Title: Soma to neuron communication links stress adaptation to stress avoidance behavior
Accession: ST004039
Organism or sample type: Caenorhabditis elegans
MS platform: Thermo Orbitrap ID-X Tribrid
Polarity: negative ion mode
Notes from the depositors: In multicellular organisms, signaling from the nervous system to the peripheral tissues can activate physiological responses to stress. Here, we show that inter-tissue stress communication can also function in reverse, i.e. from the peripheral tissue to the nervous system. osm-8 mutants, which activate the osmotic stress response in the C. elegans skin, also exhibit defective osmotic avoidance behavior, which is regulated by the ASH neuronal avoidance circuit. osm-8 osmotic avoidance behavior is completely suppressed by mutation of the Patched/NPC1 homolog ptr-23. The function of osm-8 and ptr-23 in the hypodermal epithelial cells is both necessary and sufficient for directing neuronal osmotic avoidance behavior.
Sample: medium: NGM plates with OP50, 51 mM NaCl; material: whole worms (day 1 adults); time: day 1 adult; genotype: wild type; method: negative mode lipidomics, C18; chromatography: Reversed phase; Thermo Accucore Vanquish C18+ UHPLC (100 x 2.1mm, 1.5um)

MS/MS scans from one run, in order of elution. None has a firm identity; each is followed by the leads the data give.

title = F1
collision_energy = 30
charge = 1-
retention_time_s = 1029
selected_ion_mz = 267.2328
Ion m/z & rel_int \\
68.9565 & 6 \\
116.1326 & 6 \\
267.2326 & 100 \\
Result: Ion formula C17H31O2-; adduct and structure open. Possibly formed in the source.

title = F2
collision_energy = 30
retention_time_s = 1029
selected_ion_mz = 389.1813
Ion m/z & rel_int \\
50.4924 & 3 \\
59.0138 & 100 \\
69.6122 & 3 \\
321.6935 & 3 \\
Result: Ion formula C18H29O9-; adduct and structure open. A better scan would help confirm this. The spectrum may be mixed.
Peak formulas, by exact mass: 59.0138 C2H3O2-

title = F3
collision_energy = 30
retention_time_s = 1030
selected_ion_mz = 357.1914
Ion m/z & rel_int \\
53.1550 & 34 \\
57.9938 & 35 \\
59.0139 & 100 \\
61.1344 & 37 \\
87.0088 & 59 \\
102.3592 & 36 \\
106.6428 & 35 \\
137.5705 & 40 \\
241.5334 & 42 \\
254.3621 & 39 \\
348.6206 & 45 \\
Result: Best ion formula, uncertain: C18H29O7-. Much of the strong signal is not assigned to this ion. The spectrum may be mixed.

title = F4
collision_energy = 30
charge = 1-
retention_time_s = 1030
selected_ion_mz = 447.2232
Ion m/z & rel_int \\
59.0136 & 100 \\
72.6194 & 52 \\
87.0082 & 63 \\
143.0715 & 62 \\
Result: Ion formula C21H35O10-; adduct and structure open.
Peak formulas, by exact mass: 59.0136 C2H3O2-; 87.0082 C3H3O3-; 143.0715 C7H11O3-

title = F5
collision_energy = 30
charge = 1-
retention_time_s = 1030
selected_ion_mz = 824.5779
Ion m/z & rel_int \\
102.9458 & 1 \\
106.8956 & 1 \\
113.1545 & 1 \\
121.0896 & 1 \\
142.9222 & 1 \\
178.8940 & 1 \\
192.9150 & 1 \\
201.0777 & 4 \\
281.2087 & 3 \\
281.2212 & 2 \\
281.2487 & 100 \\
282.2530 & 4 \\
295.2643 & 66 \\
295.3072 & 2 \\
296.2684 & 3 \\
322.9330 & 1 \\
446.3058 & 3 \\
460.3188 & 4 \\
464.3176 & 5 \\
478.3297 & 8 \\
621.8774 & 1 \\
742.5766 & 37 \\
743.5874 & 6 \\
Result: A weak lead: PE O-38:2, C43H84NO7P, [M-H+HCOONa]-. Another ion of the same compound would help confirm this.
Peak formulas, by exact mass: 201.0777 C9H13O5-; 281.2487 C18H33O2-; 295.2643 C19H35O2-; 460.3188 C24H47NO5P-; 478.3297 C24H49NO6P-; 742.5766 C42H81NO7P- loss of C2H3NaO2

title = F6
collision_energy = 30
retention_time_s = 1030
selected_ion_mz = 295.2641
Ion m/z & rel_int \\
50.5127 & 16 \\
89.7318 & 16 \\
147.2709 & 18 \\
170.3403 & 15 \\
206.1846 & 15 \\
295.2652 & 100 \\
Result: Ion formula C19H35O2-; adduct and structure open. Possibly formed in the source.

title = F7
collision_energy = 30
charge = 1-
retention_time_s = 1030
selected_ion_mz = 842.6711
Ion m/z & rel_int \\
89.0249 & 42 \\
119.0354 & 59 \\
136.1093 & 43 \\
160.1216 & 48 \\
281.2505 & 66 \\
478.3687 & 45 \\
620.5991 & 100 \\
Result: Probably HexCer 42:1;O4, C48H93NO10, as [M-H]-.

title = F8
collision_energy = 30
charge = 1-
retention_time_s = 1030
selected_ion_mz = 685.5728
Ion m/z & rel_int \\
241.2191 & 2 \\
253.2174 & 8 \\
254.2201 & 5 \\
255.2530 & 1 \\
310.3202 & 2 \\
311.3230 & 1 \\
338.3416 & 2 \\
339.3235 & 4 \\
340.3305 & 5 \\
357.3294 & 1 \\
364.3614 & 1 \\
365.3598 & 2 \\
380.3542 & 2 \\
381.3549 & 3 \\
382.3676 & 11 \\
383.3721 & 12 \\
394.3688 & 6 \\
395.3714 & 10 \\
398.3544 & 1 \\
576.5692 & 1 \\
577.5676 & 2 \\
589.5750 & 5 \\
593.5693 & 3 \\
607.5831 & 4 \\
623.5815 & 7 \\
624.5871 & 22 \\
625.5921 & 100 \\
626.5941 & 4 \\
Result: Reads as inorganic or metal-containing ion. A better scan would help confirm this.

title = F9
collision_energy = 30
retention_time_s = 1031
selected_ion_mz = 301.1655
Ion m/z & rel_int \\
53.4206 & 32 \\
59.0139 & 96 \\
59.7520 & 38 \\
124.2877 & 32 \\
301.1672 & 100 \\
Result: Ion formula C15H25O6-; adduct and structure open. A better scan would help confirm this. The spectrum may be mixed.

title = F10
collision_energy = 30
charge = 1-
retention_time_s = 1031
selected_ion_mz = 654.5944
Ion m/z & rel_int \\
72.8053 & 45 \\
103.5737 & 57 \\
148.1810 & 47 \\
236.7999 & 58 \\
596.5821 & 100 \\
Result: Best ion formula, uncertain: C40H78NO5-. The selected precursor is its M+2 isotope peak.

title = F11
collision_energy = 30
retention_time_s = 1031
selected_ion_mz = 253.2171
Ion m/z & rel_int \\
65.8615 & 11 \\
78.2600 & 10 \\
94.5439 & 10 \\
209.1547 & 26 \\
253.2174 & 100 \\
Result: Ion formula C16H29O2-; adduct and structure open. A better scan would help confirm this.

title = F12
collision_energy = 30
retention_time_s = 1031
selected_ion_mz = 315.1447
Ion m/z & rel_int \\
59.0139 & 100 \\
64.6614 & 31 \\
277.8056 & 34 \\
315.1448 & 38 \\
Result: Best ion formula, uncertain: C15H23O7-. A better scan would help confirm this.
Peak formulas, by exact mass: 59.0139 C2H3O2-; 315.1448 C15H23O7- (precursor)

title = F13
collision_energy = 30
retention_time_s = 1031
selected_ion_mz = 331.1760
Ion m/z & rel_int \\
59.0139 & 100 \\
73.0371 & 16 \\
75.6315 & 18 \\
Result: Ion formula C16H27O7-; adduct and structure open. A better scan would help confirm this. The spectrum may be mixed.
Peak formulas, by exact mass: 59.0139 C2H3O2-

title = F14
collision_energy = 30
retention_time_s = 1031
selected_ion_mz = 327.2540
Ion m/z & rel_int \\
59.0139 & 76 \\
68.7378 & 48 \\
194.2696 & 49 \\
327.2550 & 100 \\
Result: Ion formula C19H35O4-; adduct and structure open. A better scan would help confirm this. The spectrum may be mixed.

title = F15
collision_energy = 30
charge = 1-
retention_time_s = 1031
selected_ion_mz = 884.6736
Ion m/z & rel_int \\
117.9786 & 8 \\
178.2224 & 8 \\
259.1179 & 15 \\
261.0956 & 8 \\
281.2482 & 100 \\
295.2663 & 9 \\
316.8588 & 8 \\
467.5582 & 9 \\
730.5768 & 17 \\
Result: Best ion formula, uncertain: C50H95NO9P-.
Peak formulas, by exact mass: 117.9786 C2NO5-; 259.1179 C12H19O6-; 281.2482 C18H33O2-; 730.5768 C41H81NO7P-
